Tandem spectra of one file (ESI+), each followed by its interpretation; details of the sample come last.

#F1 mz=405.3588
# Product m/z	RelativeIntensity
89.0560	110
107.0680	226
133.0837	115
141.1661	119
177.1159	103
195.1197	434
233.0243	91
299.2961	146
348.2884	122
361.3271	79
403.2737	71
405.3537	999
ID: The ion is C23H49O5+. A better scan would help confirm this. tR 7.6 min.

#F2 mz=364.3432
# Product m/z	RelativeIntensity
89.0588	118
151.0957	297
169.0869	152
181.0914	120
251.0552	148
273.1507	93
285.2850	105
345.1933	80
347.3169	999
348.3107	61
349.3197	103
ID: Ion C20H46NO4+, likely [M+NH4]+ of C20H42O4; structure open. Likely class: Organooxygen compounds. tR 7.3 min.
Peak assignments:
- m/z 151.0957 C6H15O4+
- m/z 347.3169 C20H43O4+ (loss of NH3)
- m/z 348.3107 C19H42NO4+ (loss of CH4)
Candidates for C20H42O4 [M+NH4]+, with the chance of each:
- 2-[2-(2-tetradecoxyethoxy)ethoxy]ethanol, CCCCCCCCCCCCCCOCCOCCOCCO, p=51%
- something else, p=49%

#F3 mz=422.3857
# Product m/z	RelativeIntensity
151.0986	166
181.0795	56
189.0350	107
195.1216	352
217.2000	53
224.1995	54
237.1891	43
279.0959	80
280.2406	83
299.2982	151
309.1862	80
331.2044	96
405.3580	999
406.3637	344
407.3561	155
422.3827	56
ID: Ion C23H52NO5+, likely [M+NH4]+ of C23H48O5; structure open. A better scan would help confirm this. tR 7.6 min.
Peak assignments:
- m/z 195.1216 C8H19O5+
- m/z 224.1995 C14H26NO+
- m/z 405.3580 C23H49O5+ (loss of NH3)
- m/z 422.3827 C23H52NO5+ precursor
Candidates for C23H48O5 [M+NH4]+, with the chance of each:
- 2-[2-[2-(2-pentadecoxyethoxy)ethoxy]ethoxy]ethanol, CCCCCCCCCCCCCCCOCCOCCOCCOCCO, p=24%
- something else, p=76%

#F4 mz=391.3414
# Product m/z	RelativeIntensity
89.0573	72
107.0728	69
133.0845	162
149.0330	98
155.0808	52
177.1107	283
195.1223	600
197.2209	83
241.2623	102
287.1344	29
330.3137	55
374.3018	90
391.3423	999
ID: Ion C22H47O5+, likely [M+H]+ of C22H46O5; structure open. Likely class: Organooxygen compounds. A better scan would help confirm this. tR 7.3 min.
Peak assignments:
- m/z 195.1223 C8H19O5+
- m/z 391.3423 C22H47O5+ precursor
Candidates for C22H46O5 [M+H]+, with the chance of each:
- 2-[2-[2-(2-tetradecoxyethoxy)ethoxy]ethoxy]ethanol, CCCCCCCCCCCCCCOCCOCCOCCOCCO, p=47%
- something else, p=53%

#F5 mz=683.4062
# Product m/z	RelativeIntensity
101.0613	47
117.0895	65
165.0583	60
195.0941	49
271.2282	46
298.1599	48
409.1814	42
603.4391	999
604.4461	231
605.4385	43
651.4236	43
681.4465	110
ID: Best ion formula, uncertain: C31H64NaO12S+. A better scan would help confirm this. tR 7.3 min.
Peak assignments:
- m/z 165.0583 C6H13O3S+
- m/z 271.2282 C16H31O3+
- m/z 603.4391 C31H64NaO9+ (loss of SO3)
- m/z 651.4236 C31H64NaO12+ (loss of S)
Candidates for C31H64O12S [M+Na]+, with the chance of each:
- CCCCCCCCCCCCCCCOCCOCCOCCOCCOCCOCCOCCOCCOS(=O)(=O)O (in silico), p=12%
- something else, p=88%

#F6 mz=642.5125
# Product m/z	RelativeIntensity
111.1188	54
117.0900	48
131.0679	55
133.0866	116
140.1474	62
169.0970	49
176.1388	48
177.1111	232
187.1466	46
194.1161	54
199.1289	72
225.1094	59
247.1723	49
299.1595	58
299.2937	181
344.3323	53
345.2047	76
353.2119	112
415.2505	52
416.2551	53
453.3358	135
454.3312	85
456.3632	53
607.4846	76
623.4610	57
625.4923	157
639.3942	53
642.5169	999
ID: Best ion formula, uncertain: C33H72NO10+. A better scan would help confirm this. tR 7.5 min.

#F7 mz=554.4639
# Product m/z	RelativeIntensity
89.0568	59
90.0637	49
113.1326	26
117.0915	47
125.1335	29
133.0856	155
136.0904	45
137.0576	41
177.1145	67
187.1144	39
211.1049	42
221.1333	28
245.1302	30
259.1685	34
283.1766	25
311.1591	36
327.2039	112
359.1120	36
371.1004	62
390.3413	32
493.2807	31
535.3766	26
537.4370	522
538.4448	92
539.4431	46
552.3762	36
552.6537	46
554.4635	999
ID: Best ion formula, uncertain: C29H64NO8+. Another ion of the same compound would help confirm this. tR 7.5 min.
Peak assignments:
- m/z 113.1326 C8H17+
- m/z 117.0915 C6H13O2+
- m/z 125.1335 C9H17+
- m/z 259.1685 C17H23O2+
- m/z 283.1766 C12H27O7+
- m/z 537.4370 C29H61O8+ (loss of NH3)
- m/z 554.4635 C29H64NO8+ precursor

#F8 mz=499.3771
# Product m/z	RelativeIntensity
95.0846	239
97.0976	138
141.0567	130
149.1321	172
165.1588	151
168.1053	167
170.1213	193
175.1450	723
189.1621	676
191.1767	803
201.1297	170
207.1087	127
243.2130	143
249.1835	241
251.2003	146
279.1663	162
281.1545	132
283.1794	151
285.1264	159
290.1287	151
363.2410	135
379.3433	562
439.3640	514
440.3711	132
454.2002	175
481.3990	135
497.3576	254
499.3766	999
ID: Best ion formula, uncertain: C32H51O4+. Some main peaks are unassigned, so the spectrum may be mixed. tR 7.5 min.

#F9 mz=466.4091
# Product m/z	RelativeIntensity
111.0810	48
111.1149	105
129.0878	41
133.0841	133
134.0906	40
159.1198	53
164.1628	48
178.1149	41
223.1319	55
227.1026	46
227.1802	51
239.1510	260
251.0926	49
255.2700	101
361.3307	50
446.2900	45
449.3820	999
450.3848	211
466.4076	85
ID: Best ion formula, uncertain: C25H56NO6+. Another ion of the same compound would help confirm this. tR 7.6 min.
Peak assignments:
- m/z 111.0810 C7H11O+
- m/z 227.1802 C17H23+
- m/z 255.2700 C17H35O+
- m/z 361.3307 C21H45O4+
- m/z 449.3820 C25H53O6+ (loss of NH3)
- m/z 466.4076 C25H56NO6+ precursor

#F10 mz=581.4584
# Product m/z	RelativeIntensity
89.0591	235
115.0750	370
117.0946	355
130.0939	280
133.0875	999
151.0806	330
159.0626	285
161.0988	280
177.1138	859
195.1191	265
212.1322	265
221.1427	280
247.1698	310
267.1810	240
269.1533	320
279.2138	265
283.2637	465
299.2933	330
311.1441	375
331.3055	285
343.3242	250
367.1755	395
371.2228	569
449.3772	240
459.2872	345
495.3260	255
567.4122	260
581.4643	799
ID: Best ion formula, uncertain: C31H65O9+. A better scan would help confirm this. Some main peaks are unassigned, so the spectrum may be mixed. tR 7.5 min.

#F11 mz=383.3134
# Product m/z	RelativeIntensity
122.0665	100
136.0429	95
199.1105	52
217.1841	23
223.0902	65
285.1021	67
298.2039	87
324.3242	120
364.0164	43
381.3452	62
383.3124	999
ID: Best ion formula, uncertain: C21H44NaO4+. Another ion of the same compound would help confirm this. tR 7.6 min.

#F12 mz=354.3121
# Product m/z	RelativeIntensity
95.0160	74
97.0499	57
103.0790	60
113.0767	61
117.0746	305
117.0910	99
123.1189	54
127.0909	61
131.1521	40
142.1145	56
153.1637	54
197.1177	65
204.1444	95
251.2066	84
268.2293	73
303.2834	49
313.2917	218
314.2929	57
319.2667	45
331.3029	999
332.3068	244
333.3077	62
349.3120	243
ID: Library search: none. Formula: undetermined. Fragments with one fitting formula: 153.1637 C11H21+, 97.0499 C3H5N4+. tR 7.4 min.

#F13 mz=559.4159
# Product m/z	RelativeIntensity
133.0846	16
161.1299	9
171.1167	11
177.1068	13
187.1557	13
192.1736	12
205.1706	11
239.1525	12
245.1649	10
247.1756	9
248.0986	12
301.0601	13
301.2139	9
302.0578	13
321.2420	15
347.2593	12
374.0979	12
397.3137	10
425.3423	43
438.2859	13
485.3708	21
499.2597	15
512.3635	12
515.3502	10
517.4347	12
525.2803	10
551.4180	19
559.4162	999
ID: Best ion formula, uncertain: C29H60NaO8+. Another ion of the same compound would help confirm this. tR 7.5 min.

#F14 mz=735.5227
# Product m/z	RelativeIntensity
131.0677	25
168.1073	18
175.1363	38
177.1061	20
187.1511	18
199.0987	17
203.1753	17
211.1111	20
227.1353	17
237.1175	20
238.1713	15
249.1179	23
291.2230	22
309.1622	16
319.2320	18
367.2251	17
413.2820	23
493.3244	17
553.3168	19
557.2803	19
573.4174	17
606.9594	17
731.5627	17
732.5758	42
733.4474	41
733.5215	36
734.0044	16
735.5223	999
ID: Best ion formula, uncertain: C37H76NaO12+. Another ion of the same compound would help confirm this. tR 7.4 min.

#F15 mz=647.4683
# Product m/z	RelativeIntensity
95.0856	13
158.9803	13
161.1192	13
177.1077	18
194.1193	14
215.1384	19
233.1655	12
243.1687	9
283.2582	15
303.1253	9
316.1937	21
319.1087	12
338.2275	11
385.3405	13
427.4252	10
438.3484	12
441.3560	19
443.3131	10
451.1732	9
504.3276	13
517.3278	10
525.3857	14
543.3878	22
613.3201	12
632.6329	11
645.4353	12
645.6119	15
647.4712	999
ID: Best ion formula, uncertain: C33H68NaO10+. Another ion of the same compound would help confirm this. tR 7.5 min.

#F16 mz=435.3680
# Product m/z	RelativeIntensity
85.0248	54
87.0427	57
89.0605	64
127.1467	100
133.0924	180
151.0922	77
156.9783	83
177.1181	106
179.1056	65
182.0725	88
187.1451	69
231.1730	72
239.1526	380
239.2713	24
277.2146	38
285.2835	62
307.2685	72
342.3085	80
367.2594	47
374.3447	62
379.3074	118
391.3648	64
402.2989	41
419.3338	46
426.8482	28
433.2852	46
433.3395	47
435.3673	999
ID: Best ion formula, uncertain: C24H51O6+. A better scan would help confirm this. tR 7.3 min.

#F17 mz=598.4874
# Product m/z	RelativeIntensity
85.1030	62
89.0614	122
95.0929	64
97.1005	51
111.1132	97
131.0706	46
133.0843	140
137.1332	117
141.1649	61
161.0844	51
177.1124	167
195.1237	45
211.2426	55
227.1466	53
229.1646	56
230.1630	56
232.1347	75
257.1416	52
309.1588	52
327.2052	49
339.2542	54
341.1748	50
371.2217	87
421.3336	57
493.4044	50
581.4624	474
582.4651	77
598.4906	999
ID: Best ion formula, uncertain: C31H68NO9+. tR 7.5 min.

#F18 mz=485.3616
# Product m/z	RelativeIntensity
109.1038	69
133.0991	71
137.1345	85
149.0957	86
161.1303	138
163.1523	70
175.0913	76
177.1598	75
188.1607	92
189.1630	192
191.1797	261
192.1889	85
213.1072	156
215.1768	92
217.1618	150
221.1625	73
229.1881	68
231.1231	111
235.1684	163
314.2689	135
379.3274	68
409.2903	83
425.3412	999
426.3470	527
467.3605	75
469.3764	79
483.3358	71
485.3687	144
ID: Best ion formula, uncertain: C31H49O4+. tR 7.5 min.
Peak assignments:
- m/z 149.0957 C10H13O+
- m/z 189.1630 C14H21+
- m/z 191.1797 C14H23+
- m/z 235.1684 C15H23O2+
- m/z 425.3412 C29H45O2+ (loss of C2H4O2)
- m/z 426.3470 C29H46O2+•

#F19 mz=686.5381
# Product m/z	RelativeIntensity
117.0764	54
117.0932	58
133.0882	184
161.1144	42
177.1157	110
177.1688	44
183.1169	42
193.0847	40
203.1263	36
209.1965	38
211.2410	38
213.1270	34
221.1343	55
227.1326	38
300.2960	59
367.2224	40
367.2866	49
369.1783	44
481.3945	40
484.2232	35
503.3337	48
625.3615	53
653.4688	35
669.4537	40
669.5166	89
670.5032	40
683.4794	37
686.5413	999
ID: Best ion formula, uncertain: C35H76NO11+. tR 7.5 min.

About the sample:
Sample origin: Homo sapiens
Instrument: maXis
Study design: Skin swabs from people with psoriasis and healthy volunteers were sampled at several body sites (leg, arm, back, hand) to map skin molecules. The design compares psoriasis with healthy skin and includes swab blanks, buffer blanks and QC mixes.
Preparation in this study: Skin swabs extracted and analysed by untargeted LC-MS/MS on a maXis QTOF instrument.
Sample metadata: material: skin swab; clinical group: healthy
Title: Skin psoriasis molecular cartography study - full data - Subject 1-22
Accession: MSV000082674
